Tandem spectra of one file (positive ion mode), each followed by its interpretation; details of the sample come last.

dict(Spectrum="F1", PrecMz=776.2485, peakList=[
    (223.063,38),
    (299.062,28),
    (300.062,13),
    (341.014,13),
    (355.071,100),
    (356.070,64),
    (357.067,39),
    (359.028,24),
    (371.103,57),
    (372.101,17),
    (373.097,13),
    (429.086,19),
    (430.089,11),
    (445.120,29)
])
Reads as siloxane background ion. Observed at 10.0 min.

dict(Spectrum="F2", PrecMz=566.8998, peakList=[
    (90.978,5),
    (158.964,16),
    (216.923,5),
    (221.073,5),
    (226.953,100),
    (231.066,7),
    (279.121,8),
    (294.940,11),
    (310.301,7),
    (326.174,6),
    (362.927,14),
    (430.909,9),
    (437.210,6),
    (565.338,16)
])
Reads as inorganic or metal-containing ion. Observed at 11.9 min.

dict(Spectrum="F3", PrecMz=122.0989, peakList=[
    (66.046,4),
    (77.039,24,"C6H5+ (C2H7N lost)"),
    (78.037,7),
    (79.055,56,"C6H7+ (C2H5N lost)"),
    (80.051,8,"C5H6N+ (C3H6 lost)"),
    (91.055,4,"C7H7+ (CH5N lost)"),
    (92.050,9,"C6H6N+ (C2H6 lost)"),
    (94.066,6,"C6H8N+ (C2H4 lost)"),
    (95.049,10),
    (105.048,6),
    (106.066,100,"C7H8N+ (CH4 lost)"),
    (107.072,38),
    (120.081,50),
    (122.097,42,"precursor")
])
C8H12N+; most likely C8H11N as [M+H]+. No structure assigned. Observed at 12.1 min.
Candidates for C8H11N [M+H]+, with the chance of each: 0.25 2,4,6-Trimethylpyridine, Cc1cc(C)nc(C)c1 | 0.07 2,4-Dimethylaniline, Cc1ccc(N)c(C)c1 | 0.04 N,N-Dimethylaniline, CN(C)c1ccccc1 | 0.64 not listed

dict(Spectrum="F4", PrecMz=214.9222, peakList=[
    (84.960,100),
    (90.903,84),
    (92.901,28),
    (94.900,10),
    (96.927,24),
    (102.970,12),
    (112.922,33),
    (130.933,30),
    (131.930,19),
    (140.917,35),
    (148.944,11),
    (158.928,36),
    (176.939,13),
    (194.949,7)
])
Reads as inorganic or metal-containing ion. Observed at 12.2 min.

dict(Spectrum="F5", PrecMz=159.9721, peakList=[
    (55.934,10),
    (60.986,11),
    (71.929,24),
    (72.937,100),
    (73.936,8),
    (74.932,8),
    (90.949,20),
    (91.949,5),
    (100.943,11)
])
Reads as inorganic or metal-containing ion. Observed at 12.4 min.

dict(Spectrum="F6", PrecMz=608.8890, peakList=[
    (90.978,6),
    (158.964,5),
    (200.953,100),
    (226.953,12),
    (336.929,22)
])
Reads as inorganic or metal-containing ion. Observed at 12.1 min.

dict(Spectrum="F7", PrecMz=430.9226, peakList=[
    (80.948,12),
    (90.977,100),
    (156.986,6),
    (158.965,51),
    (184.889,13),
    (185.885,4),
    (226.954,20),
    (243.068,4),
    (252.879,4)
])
Reads as inorganic or metal-containing ion. Observed at 12.1 min.

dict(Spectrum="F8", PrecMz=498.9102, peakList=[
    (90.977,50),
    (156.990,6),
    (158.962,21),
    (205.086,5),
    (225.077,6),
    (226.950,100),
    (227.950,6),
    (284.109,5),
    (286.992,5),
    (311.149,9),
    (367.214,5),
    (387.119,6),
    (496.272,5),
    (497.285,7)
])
Reads as inorganic or metal-containing ion. Observed at 12.0 min.

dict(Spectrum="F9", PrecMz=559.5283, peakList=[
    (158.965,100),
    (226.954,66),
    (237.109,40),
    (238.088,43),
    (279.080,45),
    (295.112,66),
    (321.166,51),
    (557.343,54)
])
Reads as inorganic or metal-containing ion. A better scan would help confirm this. Observed at 11.4 min.

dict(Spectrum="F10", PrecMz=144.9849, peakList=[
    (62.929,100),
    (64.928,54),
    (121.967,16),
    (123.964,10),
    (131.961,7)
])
Reads as inorganic or metal-containing ion. Observed at 12.1 min.

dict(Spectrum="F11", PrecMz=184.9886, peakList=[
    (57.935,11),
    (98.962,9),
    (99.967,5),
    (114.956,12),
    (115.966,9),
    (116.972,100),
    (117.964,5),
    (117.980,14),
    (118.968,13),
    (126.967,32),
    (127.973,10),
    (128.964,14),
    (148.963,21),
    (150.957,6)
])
Reads as inorganic or metal-containing ion. Observed at 10.6 min.

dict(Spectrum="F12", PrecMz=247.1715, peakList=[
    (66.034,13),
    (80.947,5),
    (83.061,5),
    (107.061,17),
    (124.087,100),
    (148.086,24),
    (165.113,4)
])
Ion formula probably C16H23O2+. Observed at 11.7 min.

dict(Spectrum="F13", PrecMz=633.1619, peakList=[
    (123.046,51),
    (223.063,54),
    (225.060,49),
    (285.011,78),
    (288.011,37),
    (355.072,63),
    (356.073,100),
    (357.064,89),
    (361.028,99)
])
Reads as siloxane background ion. A better scan would help confirm this. Observed at 9.0 min.

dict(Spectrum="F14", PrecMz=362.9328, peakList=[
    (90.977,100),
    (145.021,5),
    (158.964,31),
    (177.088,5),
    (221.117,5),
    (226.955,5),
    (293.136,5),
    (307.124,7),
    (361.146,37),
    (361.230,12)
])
Reads as inorganic or metal-containing ion. Observed at 11.5 min.

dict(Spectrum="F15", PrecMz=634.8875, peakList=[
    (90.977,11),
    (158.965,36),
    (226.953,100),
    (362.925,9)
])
Reads as inorganic or metal-containing ion. Observed at 12.2 min.

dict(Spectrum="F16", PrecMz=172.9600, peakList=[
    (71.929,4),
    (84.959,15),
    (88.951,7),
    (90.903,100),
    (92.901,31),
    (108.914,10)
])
Reads as inorganic or metal-containing ion. Observed at 12.2 min.

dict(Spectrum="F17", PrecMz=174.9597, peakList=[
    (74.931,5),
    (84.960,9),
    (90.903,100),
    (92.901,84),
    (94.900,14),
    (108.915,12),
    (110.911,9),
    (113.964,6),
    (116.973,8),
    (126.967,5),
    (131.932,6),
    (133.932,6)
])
Reads as inorganic or metal-containing ion. Observed at 12.2 min.

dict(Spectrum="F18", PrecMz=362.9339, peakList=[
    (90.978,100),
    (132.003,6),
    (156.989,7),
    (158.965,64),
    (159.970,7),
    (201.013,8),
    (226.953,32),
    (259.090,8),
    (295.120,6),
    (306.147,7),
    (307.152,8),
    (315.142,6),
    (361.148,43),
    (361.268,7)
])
Reads as inorganic or metal-containing ion. Observed at 12.0 min.

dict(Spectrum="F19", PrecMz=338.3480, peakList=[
    (69.070,100,"C5H9+"),
    (81.070,58,"C6H9+"),
    (83.086,82,"C6H11+"),
    (86.061,37,"C4H8NO+"),
    (93.070,48,"C7H9+"),
    (95.086,61,"C7H11+"),
    (97.065,64,"C6H9O+"),
    (97.101,73,"C7H13+"),
    (100.076,54,"C5H10NO+"),
    (107.085,40,"C8H11+"),
    (111.081,31,"C7H11O+"),
    (114.092,32,"C6H12NO+"),
    (121.101,50,"C9H13+"),
    (135.118,49,"C10H15+")
])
C22H44NO+; most likely C22H43NO as [M+H]+. No structure assigned. Observed at 10.3 min.

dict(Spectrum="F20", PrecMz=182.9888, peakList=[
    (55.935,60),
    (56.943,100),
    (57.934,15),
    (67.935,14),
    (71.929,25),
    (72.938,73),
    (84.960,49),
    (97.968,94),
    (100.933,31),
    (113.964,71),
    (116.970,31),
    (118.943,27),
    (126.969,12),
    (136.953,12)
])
Reads as inorganic or metal-containing ion. Observed at 12.3 min.

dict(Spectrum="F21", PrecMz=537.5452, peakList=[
    (123.042,4,"C7H7O2+"),
    (161.092,5),
    (179.068,4),
    (200.951,5),
    (281.297,12),
    (282.280,100,"C18H36NO+"),
    (283.284,13),
    (284.286,7),
    (299.305,18,"C18H39N2O+"),
    (300.305,4)
])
[M+H]+ of C34H68N2O2; a weak lead is N-[2-(hexadecanoylamino)ethyl]hexadecanamide, CCCCCCCCCCCCCCCC(=O)NCCNC(=O)CCCCCCCCCCCCCCC or something close to it. Class: Fatty Acyls. Observed at 11.4 min.
Candidates for C34H68N2O2 [M+H]+, with the chance of each: 0.61 N-[2-(hexadecanoylamino)ethyl]hexadecanamide, CCCCCCCCCCCCCCCC(=O)NCCNC(=O)CCCCCCCCCCCCCCC | 0.39 not listed

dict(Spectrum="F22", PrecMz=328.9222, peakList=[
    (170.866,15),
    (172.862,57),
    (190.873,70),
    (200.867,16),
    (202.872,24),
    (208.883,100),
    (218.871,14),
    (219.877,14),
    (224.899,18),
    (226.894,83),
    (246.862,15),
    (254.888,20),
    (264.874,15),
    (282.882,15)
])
Reads as inorganic or metal-containing ion. Observed at 12.3 min.

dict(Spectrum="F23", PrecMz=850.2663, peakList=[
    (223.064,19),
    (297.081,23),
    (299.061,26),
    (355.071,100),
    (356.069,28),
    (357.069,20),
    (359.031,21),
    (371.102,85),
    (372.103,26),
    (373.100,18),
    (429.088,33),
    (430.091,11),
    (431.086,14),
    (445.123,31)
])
Reads as siloxane background ion. Observed at 10.4 min.

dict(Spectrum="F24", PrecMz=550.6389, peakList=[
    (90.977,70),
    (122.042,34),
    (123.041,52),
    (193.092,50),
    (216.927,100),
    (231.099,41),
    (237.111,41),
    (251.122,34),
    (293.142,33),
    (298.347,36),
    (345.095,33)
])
Reads as inorganic or metal-containing ion. A better scan would help confirm this. Observed at 12.0 min.

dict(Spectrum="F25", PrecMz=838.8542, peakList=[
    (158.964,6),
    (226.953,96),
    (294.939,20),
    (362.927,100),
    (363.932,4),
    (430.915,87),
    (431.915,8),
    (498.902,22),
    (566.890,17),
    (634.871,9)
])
Probably not a sample metabolite as such: salt cluster ion, C12H8O20F6Na11+. Observed at 12.1 min.

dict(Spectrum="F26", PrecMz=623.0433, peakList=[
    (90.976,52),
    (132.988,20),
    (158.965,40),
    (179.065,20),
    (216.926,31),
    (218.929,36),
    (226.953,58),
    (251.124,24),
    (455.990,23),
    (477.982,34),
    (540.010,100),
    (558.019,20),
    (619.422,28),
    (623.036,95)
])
Reads as inorganic or metal-containing ion. A better scan would help confirm this. Observed at 11.7 min.

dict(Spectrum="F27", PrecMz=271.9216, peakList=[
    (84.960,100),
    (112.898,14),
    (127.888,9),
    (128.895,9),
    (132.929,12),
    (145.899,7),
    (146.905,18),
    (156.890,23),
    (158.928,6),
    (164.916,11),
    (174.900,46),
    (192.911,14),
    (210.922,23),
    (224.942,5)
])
Reads as inorganic or metal-containing ion. Observed at 12.2 min.

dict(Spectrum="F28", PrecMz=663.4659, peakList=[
    (145.022,7),
    (158.966,8),
    (226.955,7),
    (439.200,28,"C26H32O4P+"),
    (440.217,10),
    (495.269,100,"C30H40O4P+ (C12H24 lost)"),
    (496.271,38),
    (551.333,87),
    (552.337,27),
    (553.350,10),
    (607.393,52,"C38H56O4P+ (C4H8 lost)"),
    (608.399,21),
    (609.391,10),
    (663.458,9,"precursor")
])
[M+H]+ of C42H63O4P, probably Tris(2,4-di-tert-butylphenyl)phosphate, CC(C)(C)c1ccc(OP(=O)(Oc2ccc(C(C)(C)C)cc2C(C)(C)C)Oc2ccc(C(C)(C)C)cc2C(C)(C)C)c(C(C)(C)C)c1. Class: Organic phosphoric acids and derivatives. Observed at 11.3 min.
Candidates for C42H63O4P [M+H]+, with the chance of each: 0.82 Tris(2,4-di-tert-butylphenyl)phosphate, CC(C)(C)c1ccc(OP(=O)(Oc2ccc(C(C)(C)C)cc2C(C)(C)C)Oc2ccc(C(C)(C)C)cc2C(C)(C)C)c(C(C)(C)C)c1 | 0.18 not listed

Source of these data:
Acquired on: maXis
Study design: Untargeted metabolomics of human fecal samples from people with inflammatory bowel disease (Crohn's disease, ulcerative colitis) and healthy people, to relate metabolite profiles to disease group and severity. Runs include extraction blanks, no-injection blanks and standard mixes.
Run details: run type: blank
Data set: IBD Severity Part 2 Human Samples
Keywords: Human, IBD, Fecal, Serum
MassIVE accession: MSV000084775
